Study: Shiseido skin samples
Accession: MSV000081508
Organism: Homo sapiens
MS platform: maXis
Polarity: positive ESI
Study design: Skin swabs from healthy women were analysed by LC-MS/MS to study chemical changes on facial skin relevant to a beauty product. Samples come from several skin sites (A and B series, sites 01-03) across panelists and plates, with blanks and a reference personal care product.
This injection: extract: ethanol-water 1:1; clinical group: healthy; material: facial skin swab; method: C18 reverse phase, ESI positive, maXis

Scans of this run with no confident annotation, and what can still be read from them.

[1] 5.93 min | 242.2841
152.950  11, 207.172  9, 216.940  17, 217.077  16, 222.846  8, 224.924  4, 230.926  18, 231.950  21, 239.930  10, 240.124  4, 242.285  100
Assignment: Best ion formula, uncertain: C16H36N+.

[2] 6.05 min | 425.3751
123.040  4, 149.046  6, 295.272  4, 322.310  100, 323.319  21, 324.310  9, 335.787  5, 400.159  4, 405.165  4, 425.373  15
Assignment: [M+H]+ of C25H48N2O3; a weak lead is CCCCCCCCC=CCCCCCCCC(=O)NCCC[N+](C)(C)CC(=O)[O-] or something close to it.
Assigned peaks: 295.272 = C18H35N2O+ | 322.310 = C21H40NO+ | 425.373 = C25H49N2O3+ precursor
Structure candidates for C25H48N2O3 [M+H]+, most likely first: CCCCCCCCC=CCCCCCCCC(=O)NCCC[N+](C)(C)CC(=O)[O-], p=65% | none of these, p=35%

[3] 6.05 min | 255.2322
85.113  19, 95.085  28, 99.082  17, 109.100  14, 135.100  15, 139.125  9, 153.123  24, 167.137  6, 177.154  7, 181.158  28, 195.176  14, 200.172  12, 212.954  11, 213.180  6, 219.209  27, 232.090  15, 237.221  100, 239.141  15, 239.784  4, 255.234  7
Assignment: Ion C16H31O2+, likely [M+H]+ of C16H30O2; structure open.
Assigned peaks: 95.085 = C7H11+ | 99.082 = C6H11O+ | 109.100 = C8H13+ | 181.158 = C12H21O+ loss of C4H10O | 195.176 = C13H23O+ loss of C3H8O | 219.209 = C16H27+ loss of 2 H2O | 237.221 = C16H29O+ loss of H2O | 255.234 = C16H31O2+ precursor

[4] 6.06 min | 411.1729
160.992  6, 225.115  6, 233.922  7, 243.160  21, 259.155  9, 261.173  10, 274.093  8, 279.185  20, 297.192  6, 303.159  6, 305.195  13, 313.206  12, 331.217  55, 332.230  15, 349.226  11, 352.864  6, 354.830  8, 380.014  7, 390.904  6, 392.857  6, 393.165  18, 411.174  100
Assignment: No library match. No formula scored well. Losses from the precursor: H2O to 393.165, SO3 to 331.217.

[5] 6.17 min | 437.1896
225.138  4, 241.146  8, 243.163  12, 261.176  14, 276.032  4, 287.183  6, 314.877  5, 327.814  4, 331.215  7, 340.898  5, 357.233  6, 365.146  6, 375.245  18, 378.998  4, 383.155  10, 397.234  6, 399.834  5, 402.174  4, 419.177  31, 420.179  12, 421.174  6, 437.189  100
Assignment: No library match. No formula scored well. Losses from the precursor: H2O to 419.177, 3 H2O to 383.155, SO3 to 357.233.

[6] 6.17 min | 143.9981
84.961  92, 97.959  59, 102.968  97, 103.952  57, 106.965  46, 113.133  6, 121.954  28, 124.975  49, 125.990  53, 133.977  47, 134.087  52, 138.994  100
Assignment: Reads as inorganic or metal-containing ion.

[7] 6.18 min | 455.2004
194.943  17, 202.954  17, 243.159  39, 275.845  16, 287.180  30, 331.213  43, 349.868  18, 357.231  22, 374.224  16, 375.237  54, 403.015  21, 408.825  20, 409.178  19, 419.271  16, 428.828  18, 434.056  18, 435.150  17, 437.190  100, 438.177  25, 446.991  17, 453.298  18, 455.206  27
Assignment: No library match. No formula scored well. Losses from the precursor: NH3 to 438.177, H2O to 437.190.

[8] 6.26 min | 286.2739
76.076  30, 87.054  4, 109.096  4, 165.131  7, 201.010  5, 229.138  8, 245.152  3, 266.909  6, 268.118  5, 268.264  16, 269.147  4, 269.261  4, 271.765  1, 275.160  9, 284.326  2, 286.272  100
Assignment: The ion is C17H36NO2+.

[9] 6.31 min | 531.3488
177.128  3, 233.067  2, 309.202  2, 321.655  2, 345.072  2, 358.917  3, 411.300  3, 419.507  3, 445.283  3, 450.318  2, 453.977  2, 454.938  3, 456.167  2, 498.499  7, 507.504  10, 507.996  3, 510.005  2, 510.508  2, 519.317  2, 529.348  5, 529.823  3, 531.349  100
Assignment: The ion is C26H52NaO9+. Another ion of the same compound would help confirm this.

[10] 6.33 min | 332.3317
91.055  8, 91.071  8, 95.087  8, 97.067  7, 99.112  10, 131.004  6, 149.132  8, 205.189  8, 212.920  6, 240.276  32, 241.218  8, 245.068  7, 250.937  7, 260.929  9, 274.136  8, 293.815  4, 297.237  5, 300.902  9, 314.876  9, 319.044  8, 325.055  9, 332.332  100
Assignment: Best ion formula, uncertain: C23H42N+. A better scan would help confirm this.

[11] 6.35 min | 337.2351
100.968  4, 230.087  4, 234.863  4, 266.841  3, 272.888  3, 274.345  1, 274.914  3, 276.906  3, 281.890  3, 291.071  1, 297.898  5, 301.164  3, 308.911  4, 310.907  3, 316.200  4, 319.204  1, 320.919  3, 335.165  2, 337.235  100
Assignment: Best ion formula, uncertain: C20H33O4+. A better scan would help confirm this.

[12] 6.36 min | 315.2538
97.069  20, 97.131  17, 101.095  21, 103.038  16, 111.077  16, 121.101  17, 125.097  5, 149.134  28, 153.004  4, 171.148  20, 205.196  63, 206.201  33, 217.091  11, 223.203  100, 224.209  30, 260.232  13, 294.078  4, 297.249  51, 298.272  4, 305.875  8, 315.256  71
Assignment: Ion C18H35O4+, likely [M+H]+ of C18H34O4; structure open.

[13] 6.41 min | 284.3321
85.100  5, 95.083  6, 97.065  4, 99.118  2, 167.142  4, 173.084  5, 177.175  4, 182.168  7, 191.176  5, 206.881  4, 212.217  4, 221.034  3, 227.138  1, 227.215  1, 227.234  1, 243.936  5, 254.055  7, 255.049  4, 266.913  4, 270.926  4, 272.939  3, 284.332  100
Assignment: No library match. No formula scored well. Low-mass fragments fit 99.118 C7H15+, 85.100 C6H13+.

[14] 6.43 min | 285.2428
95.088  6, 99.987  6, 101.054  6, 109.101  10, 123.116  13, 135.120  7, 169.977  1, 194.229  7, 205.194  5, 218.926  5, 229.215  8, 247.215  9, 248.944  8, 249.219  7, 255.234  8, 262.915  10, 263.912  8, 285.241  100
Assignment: Best ion formula, uncertain: C17H33O3+. A better scan would help confirm this.

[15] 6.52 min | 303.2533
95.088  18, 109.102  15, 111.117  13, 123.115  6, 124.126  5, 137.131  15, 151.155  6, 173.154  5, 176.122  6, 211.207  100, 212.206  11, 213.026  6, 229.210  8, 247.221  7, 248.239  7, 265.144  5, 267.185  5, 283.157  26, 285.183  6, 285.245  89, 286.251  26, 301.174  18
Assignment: Tentatively the lipid MG 14:0 (C17H34O4, [M+H]+).
Assigned peaks: 109.102 = C8H13+ | 111.117 = C8H15+ | 123.115 = C9H15+ | 137.131 = C10H17+ | 173.154 = C10H21O2+ | 211.207 = C14H27O+ loss of C3H8O3 | 285.245 = C17H33O3+ loss of H2O

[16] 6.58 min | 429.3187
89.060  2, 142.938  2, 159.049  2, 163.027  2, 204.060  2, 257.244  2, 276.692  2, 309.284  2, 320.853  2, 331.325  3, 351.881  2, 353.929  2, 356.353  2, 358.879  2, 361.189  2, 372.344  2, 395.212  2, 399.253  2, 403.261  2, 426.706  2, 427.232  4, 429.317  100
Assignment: Best ion formula, uncertain: C22H46NaO6+. Another ion of the same compound would help confirm this.

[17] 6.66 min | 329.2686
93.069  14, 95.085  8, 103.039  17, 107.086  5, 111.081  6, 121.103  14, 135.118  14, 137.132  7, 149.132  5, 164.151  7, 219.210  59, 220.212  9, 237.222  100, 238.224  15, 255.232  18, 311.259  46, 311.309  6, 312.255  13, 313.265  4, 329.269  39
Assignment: Probably MG 16:1, C19H36O4, as [M+H]+.
Assigned peaks: 93.069 = C7H9+ | 95.085 = C7H11+ | 103.039 = C4H7O3+ | 107.086 = C8H11+ | 111.081 = C7H11O+ | 121.103 = C9H13+ | 135.118 = C10H15+ | 137.132 = C10H17+ | 149.132 = C11H17+ | 219.210 = C16H27+ | 237.222 = C16H29O+ loss of C3H8O3 | 255.232 = C16H31O2+ loss of C3H6O2 | 311.259 = C19H35O3+ loss of H2O | 329.269 = C19H37O4+ precursor

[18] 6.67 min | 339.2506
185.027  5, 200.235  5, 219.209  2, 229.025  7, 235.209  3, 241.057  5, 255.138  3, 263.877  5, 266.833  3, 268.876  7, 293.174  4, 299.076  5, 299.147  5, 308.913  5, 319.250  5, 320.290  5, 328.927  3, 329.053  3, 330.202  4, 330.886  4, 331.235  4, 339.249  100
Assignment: Best ion formula, uncertain: C18H36NaO4+. Another ion of the same compound would help confirm this.

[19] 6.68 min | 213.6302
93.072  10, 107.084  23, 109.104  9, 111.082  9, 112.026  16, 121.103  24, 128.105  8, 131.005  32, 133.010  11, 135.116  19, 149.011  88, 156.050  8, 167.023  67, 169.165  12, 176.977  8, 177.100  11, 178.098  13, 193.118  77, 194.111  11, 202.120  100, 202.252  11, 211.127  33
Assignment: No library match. No formula scored well.

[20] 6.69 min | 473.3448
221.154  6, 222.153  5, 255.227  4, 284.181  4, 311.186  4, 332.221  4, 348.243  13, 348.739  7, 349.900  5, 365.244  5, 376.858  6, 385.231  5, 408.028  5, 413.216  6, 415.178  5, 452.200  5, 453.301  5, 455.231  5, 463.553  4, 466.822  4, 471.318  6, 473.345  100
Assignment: Best ion formula, uncertain: C24H50NaO7+. Another ion of the same compound would help confirm this.

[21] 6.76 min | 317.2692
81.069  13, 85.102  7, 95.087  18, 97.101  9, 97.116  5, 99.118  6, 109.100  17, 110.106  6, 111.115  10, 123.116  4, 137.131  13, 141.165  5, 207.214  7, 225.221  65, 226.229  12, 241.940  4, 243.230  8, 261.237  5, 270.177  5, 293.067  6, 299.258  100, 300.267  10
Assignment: Probably MG 15:0, C18H36O4, as [M+H]+.
Assigned peaks: 81.069 = C6H9+ | 85.102 = C6H13+ | 95.087 = C7H11+ | 97.101 = C7H13+ | 99.118 = C7H15+ | 109.100 = C8H13+ | 111.115 = C8H15+ | 123.116 = C9H15+ | 137.131 = C10H17+ | 141.165 = C10H21+ | 225.221 = C15H29O+ loss of C3H8O3 | 243.230 = C15H31O2+ loss of C3H6O2 | 299.258 = C18H35O3+ loss of H2O

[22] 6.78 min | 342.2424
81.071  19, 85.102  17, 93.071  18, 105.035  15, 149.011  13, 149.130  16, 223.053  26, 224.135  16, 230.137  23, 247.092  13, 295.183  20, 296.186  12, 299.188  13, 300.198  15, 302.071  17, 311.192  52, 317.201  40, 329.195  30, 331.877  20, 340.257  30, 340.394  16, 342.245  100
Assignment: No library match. No formula scored well. Losses from the precursor: C3H6 to 300.198. Low-mass fragments fit 93.071 C7H9+, 85.102 C6H13+, 81.071 C6H9+.
